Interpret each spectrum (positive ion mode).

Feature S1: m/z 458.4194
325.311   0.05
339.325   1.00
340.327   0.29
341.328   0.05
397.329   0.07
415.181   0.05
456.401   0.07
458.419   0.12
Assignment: Tentative formulas, best first: C27H56NO4+ (62% of fragment height). Elutes at 9.5 min.

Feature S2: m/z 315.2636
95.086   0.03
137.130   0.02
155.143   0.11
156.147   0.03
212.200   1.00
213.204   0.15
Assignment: [M+H]+ of C17H34N2O3; best candidate, uncertain: 2-[3-(decanoylamino)propyl-dimethylazaniumyl]acetate, CCCCCCCCCC(=O)NCCC[N+](C)(C)CC(=O)[O-]. Estimated probability 0.54. Elutes at 5.8 min.
Peak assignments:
  155.143 C10H19O+
  212.200 C13H26NO+
Possible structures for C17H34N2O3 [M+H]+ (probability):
  2-[3-(decanoylamino)propyl-dimethylazaniumyl]acetate, CCCCCCCCCC(=O)NCCC[N+](C)(C)CC(=O)[O-]: 54%
  none of these: 46%

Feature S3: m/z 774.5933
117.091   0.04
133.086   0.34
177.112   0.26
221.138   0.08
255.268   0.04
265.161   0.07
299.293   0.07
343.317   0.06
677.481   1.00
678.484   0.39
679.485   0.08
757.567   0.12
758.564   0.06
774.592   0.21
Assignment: Ion formula C39H84NO13+; adduct and structure open. Likely class: Organooxygen compounds. Estimated probability 0.93. Elutes at 10.1 min.
Peak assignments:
  117.091 C6H13O2+
  133.086 C6H13O3+
  177.112 C8H17O4+
  221.138 C10H21O5+
  255.268 C17H35O+
  299.293 C19H39O2+
  343.317 C21H43O3+
  757.567 C39H81O13+ (loss of NH3)
  758.564 C38H80NO13+ (loss of CH4)
  774.592 precursor

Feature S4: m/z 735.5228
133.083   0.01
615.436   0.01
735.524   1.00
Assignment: Ion formula C37H76NaO12+; adduct and structure open. This ion alone may not settle the call. Elutes at 10.2 min.

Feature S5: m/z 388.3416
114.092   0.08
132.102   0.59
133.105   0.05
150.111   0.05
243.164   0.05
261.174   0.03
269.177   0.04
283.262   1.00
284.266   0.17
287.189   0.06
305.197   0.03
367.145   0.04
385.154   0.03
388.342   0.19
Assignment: Tentatively 2-[bis(2-hydroxyethyl)amino]ethyl hexadecanoate, CCCCCCCCCCCCCCCC(=O)OCCN(CCO)CCO or a related isomer (C22H45NO4, [M+H]+). Likely class: Fatty Acyls. Estimated probability 0.52. Elutes at 8.1 min.
Peak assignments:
  114.092 C6H12NO+
  132.102 C6H14NO2+
  150.111 C6H16NO3+
  283.262 C18H35O2+
  388.342 precursor
Possible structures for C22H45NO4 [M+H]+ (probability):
  2-[bis(2-hydroxyethyl)amino]ethyl hexadecanoate, CCCCCCCCCCCCCCCC(=O)OCCN(CCO)CCO: 41%
  none of these: 59%

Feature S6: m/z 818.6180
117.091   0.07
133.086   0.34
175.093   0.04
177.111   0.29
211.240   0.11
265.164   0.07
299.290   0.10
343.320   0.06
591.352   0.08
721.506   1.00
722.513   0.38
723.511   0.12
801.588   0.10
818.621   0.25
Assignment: Best ion formula, uncertain: C41H88NO14+. This scan alone may not settle the call. Elutes at 10.1 min.

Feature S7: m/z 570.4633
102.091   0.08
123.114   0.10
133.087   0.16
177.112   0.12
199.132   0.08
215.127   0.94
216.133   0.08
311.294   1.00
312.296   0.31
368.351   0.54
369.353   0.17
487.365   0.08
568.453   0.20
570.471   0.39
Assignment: Ion C29H64NO9+, likely [M+NH4]+ of C29H60O9; structure open. Likely class: Organooxygen compounds. This scan alone may not settle the call. Estimated probability 0.91. Elutes at 9.3 min.
Peak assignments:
  133.087 C6H13O3+
  177.112 C8H17O4+
  199.132 C11H19O3+
  215.127 C11H19O4+
  311.294 C20H39O2+
Possible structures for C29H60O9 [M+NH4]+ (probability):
  CCCCCCCCCCCCCOCCOCCOCCOCCOCCOCCOCCOCCO: 25%
  CC(C)CCCCCCCCCCOCCOCCOCCOCCOCCOCCOCCOCCO: 9%
  none of these: 66%

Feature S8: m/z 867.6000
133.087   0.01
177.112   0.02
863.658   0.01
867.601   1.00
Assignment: Tentatively CCCCCCCCCCCCCCCOCCOCCOCCOCCOCCOCCOCCOCCOCCOCCOCCOCCOCCOCCO or a related isomer (C43H88O15, [M+Na]+). Estimated probability 0.54. Elutes at 10.1 min.
Peak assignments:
  133.087 C6H13O3+
  177.112 C8H17O4+
  867.601 precursor
Possible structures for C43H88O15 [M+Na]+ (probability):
  CCCCCCCCCCCCCCCOCCOCCOCCOCCOCCOCCOCCOCCOCCOCCOCCOCCOCCOCCO: 54%
  none of these: 46%

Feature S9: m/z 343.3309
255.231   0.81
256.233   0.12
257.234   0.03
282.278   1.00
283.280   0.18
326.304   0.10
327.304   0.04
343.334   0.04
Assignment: Ion C20H43N2O2+, likely [M+H]+ of C20H42N2O2; structure open. Estimated probability 0.96. Elutes at 7.6 min.
Peak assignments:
  255.231 C16H31O2+ (loss of C4H12N2)
  282.278 C18H36NO+ (loss of C2H7NO)
  326.304 C20H40NO2+ (loss of NH3)
  343.334 precursor
Possible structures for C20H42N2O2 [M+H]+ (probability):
  N-[2-(2-hydroxyethylamino)ethyl]hexadecanamide, CCCCCCCCCCCCCCCC(=O)NCCNCCO: 30%
  CCCCCCCCCCCCCCCC(=O)N(CCN)CCO (in silico): 9%
  none of these: 61%

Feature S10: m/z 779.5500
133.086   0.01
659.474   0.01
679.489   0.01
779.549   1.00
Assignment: Ion formula C39H80NaO13+; adduct and structure open. Likely class: Organooxygen compounds. This ion alone may not settle the call. Estimated probability 0.92. Elutes at 10.1 min.
Peak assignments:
  133.086 C6H13O3+
  779.549 precursor

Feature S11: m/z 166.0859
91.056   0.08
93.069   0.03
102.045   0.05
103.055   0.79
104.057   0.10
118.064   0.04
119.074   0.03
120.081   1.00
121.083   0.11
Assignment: Tentatively Phenylalanine, NC(Cc1ccccc1)C(=O)O or a related isomer (C9H11NO2, [M+H]+). Estimated probability 0.53. Elutes at 1.0 min.
Peak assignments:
  103.055 C8H7+ (loss of CH5NO2)
  118.064 C8H8N+ (loss of CH4O2)
  120.081 C8H10N+ (loss of CH2O2)
Possible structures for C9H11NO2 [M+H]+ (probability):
  Phenylalanine, NC(Cc1ccccc1)C(=O)O: 36%
  none of these: 64%

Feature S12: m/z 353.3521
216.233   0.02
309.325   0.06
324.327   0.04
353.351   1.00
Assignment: Best ion formula, uncertain: C22H45N2O+. Estimated probability 0.74. Elutes at 8.5 min.
Peak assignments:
  216.233 C13H30NO+
  309.325 C20H41N2+ (loss of C2H4O)
  324.327 C21H42NO+ (loss of CH3N)
  353.351 precursor
Possible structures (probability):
  2-(2-heptadecyl-4,5-dihydroimidazol-1-yl)ethanol, CCCCCCCCCCCCCCCCCC1=NCCN1CCO as [M+H]+: 15%
  CCCCCCCCCCCCCCCC1=NCC[N+]1(CC)CCO as [M]+: 3%
  none of these: 82%

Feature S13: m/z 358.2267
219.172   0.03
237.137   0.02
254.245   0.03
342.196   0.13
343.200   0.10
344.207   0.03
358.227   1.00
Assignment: [M]+ of C24H28N3; best candidate, uncertain: CNc1ccc(C(=C2C=CC(=[N+](C)C)C=C2)c2ccc(N(C)C)cc2)cc1. Likely class: Benzene and substituted derivatives. Estimated probability 0.57. Elutes at 6.9 min.
Peak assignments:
  237.137 C16H17N2+
  342.196 C23H24N3+ (loss of CH4)
  358.227 precursor
Possible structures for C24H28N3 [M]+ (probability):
  CNc1ccc(C(=C2C=CC(=[N+](C)C)C=C2)c2ccc(N(C)C)cc2)cc1: 57%
  none of these: 43%

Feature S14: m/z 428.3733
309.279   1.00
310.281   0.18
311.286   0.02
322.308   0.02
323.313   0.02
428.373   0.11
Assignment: Tentatively CCCCCCCCC=CCCCCCCCC(=O)OCC[N+](C)(CCO)CCO or a related isomer (C25H50NO4, [M]+). Estimated probability 0.59. Elutes at 8.3 min.
Peak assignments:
  309.279 C20H37O2+
  428.373 precursor
Possible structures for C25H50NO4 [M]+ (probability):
  CCCCCCCCC=CCCCCCCCC(=O)OCC[N+](C)(CCO)CCO: 59%
  none of these: 41%

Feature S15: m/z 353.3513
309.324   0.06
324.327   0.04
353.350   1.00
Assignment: Best ion formula, uncertain: C22H45N2O+. Estimated probability 0.69. Elutes at 8.5 min.
Peak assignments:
  309.324 C20H41N2+ (loss of C2H4O)
  324.327 C21H42NO+ (loss of CH3N)
  353.350 precursor
Possible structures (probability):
  2-(2-heptadecyl-4,5-dihydroimidazol-1-yl)ethanol, CCCCCCCCCCCCCCCCCC1=NCCN1CCO as [M+H]+: 39%
  1-(2-heptadecyl-4,5-dihydroimidazol-1-yl)ethanol, CCCCCCCCCCCCCCCCCC1=NCCN1C(C)O as [M+H]+: 7%
  CCCCCCCCCCCCCCCC1=NCC[N+]1(CC)CCO as [M]+: 4%
  none of these: 50%

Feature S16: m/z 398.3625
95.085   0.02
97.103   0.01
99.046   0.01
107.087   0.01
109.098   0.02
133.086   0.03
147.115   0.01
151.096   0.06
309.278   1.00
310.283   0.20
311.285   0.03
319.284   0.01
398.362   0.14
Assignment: Tentatively CCCCCCCCC=CCCCCCCCC(=O)OCC[N+](C)(C)CCO or a related isomer (C24H48NO3, [M]+). Likely class: Fatty Acyls. Estimated probability 0.58. Elutes at 8.4 min.
Peak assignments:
  309.278 C20H37O2+ (loss of C4H11NO)
  398.362 precursor
Possible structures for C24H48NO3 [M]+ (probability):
  CCCCCCCCC=CCCCCCCCC(=O)OCC[N+](C)(C)CCO: 58%
  none of these: 42%

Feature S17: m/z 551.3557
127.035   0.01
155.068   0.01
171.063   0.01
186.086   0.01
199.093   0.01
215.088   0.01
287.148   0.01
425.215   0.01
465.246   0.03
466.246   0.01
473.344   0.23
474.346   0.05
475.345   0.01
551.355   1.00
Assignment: Best ion formula, uncertain: C29H52NaO8+. Elutes at 8.7 min.

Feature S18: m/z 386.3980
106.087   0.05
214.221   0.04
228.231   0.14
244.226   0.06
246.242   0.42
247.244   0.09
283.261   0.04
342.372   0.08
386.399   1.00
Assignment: [M]+ of C24H52NO2; probably didecyl-bis(2-hydroxyethyl)azanium, CCCCCCCCCC[N+](CCO)(CCO)CCCCCCCCCC or a near isomer. Likely class: Organonitrogen compounds. Estimated probability 0.73. Elutes at 8.3 min.
Peak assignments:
  106.087 C4H12NO2+
  228.231 C14H30NO+
  244.226 C14H30NO2+
  246.242 C14H32NO2+
  342.372 C22H48NO+ (loss of C2H4O)
  386.399 precursor
Possible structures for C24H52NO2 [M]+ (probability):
  didecyl-bis(2-hydroxyethyl)azanium, CCCCCCCCCC[N+](CCO)(CCO)CCCCCCCCCC: 73%
  none of these: 27%

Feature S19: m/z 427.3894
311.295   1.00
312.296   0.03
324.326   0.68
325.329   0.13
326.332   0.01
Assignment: Tentatively carboxymethyl-dimethyl-[3-(octadecanoylamino)propyl]azanium, CCCCCCCCCCCCCCCCCC(=O)NCCC[N+](C)(C)CC(=O)[O-] or a related isomer (C25H50N2O3, [M+H]+). Estimated probability 0.53. Elutes at 8.8 min.
Peak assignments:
  311.295 C20H39O2+
  324.326 C21H42NO+
Possible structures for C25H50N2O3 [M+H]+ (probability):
  carboxymethyl-dimethyl-[3-(octadecanoylamino)propyl]azanium, CCCCCCCCCCCCCCCCCC(=O)NCCC[N+](C)(C)CC(=O)[O-]: 53%
  none of these: 47%

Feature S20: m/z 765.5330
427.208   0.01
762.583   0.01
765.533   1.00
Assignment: Ion formula C38H78NaO13+; adduct and structure open. This ion alone may not settle the call. Elutes at 9.7 min.

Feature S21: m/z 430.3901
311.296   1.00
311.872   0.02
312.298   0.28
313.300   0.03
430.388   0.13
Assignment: Tentatively bis(2-hydroxyethyl)-methyl-(2-octadecanoyloxyethyl)azanium, CCCCCCCCCCCCCCCCCC(=O)OCC[N+](C)(CCO)CCO or a related isomer (C25H52NO4, [M]+). Estimated probability 0.62. Elutes at 8.7 min.
Peak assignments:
  311.296 C20H39O2+
  430.388 precursor
Possible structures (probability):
  bis(2-hydroxyethyl)-methyl-(2-octadecanoyloxyethyl)azanium, CCCCCCCCCCCCCCCCCC(=O)OCC[N+](C)(CCO)CCO as [M]+: 62%
  2-(2-prop-2-enoxyethoxy)ethyl octadecanoate, C=CCOCCOCCOC(=O)CCCCCCCCCCCCCCCCC as [M+NH4]+: 4%
  2-[2-[2-(methylamino)ethoxy]ethoxy]ethyl octadecanoate, CCCCCCCCCCCCCCCCCC(=O)OCCOCCOCCNC as [M+H]+: 3%
  none of these: 31%

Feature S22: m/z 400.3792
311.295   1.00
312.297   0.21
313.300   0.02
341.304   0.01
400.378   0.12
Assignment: Tentatively 2-hydroxyethyl-dimethyl-(2-octadecanoyloxyethyl)azanium, CCCCCCCCCCCCCCCCCC(=O)OCC[N+](C)(C)CCO or a related isomer (C24H50NO3, [M]+). Estimated probability 0.59. Elutes at 8.9 min.
Peak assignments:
  311.295 C20H39O2+ (loss of C4H11NO)
  400.378 precursor
Possible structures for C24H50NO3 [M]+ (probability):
  2-hydroxyethyl-dimethyl-(2-octadecanoyloxyethyl)azanium, CCCCCCCCCCCCCCCCCC(=O)OCC[N+](C)(C)CCO: 59%
  none of these: 41%

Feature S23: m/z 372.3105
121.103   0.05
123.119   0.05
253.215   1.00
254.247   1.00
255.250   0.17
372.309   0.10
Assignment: Best ion formula, uncertain: C21H42NO4+. Estimated probability 0.64. Elutes at 7.1 min.
Peak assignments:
  253.215 C16H29O2+
  254.247 C16H32NO+
  372.309 precursor
Possible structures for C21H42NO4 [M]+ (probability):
  CCCCCCCCCCCC(CC(=O)OCC[N+](C)(C)C)OC(C)=O (in silico): 11%
  none of these: 89%

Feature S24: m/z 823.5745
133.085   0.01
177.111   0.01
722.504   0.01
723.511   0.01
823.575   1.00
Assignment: Best ion formula, uncertain: C41H84NaO14+. This ion alone may not settle the call. Elutes at 10.1 min.

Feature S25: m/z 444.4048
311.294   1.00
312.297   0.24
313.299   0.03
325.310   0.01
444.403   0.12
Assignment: Best ion formula, uncertain: C26H54NO4+. Estimated probability 0.68. Elutes at 9.2 min.
Peak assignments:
  311.294 C20H39O2+
  444.403 precursor
Possible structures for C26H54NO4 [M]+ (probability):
  CCCCCCCCCCCCCCCCCC(=O)OCC[N+](C)(C)CCOCCO (in silico): 11%
  none of these: 89%

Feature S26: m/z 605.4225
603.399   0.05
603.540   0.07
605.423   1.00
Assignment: Ion formula C30H62NaO10+; adduct and structure open. This ion alone may not settle the call. Elutes at 9.0 min.

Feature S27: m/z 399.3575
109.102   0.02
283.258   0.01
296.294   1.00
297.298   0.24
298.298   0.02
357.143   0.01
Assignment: [M+H]+ of C23H46N2O3; probably pendecamaine, CCCCCCCCCCCCCCCC(=O)NCCC[N+](C)(C)CC(=O)[O-] or a near isomer. Likely class: Carboxylic acids and derivatives. Estimated probability 0.80. Elutes at 8.1 min.
Peak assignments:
  296.294 C19H38NO+
Possible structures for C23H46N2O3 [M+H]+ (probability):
  pendecamaine, CCCCCCCCCCCCCCCC(=O)NCCC[N+](C)(C)CC(=O)[O-]: 80%
  none of these: 20%

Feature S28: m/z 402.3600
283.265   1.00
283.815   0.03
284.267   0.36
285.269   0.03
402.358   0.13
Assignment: [M]+ of C23H48NO4; probably 2-hexadecanoyloxyethyl-bis(2-hydroxyethyl)-methylazanium, CCCCCCCCCCCCCCCC(=O)OCC[N+](C)(CCO)CCO or a near isomer. Estimated probability 0.70. Elutes at 8.1 min.
Peak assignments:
  283.265 C18H35O2+
  402.358 precursor
Possible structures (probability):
  2-hexadecanoyloxyethyl-bis(2-hydroxyethyl)-methylazanium, CCCCCCCCCCCCCCCC(=O)OCC[N+](C)(CCO)CCO as [M]+: 70%
  2-[2-[2-(methylamino)ethoxy]ethoxy]ethyl hexadecanoate, CCCCCCCCCCCCCCCC(=O)OCCOCCOCCNC as [M+H]+: 3%
  none of these: 27%

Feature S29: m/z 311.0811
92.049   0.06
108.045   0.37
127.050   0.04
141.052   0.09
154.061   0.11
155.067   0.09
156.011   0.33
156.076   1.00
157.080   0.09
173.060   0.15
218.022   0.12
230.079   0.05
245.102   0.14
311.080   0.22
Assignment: [M+H]+ of C12H14N4O4S, probably Sulfadimethoxine, COc1cc(NS(=O)(=O)c2ccc(N)cc2)nc(OC)n1. Likely class: Benzene and substituted derivatives. Estimated probability 0.78. Elutes at 5.2 min.
Peak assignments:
  92.049 C6H6N+ (piece *c1ccc(N)cc1)
  108.045 C6H6NO+
  127.050 C5H7N2O2+
  154.061 C6H8N3O2+ (piece *Nc1cc(OC)nc(OC)n1)
  156.011 C6H6NO2S+ (piece *S(=O)(=O)c1ccc(N)cc1)
  156.076 C6H10N3O2+ (piece *Nc1cc(OC)nc(OC)n1)
  245.102 C12H13N4O2+ (loss of H2O2S)
  311.080 precursor
Possible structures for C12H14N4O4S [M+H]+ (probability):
  Sulfadimethoxine, COc1cc(NS(=O)(=O)c2ccc(N)cc2)nc(OC)n1: 78%
  sulphamoprine, COc1cc(OC)nc(NS(=O)(=O)c2ccc(N)cc2)n1: 9%
  Sulfadoxine, COc1ncnc(NS(=O)(=O)c2ccc(N)cc2)c1OC: 5%
  none of these: 8%

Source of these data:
Organism listed for the study: Homo sapiens
Mass spectrometer: maXis
Material: child mattress dust
Health: no asthma
Data set: Mattress Dust
MassIVE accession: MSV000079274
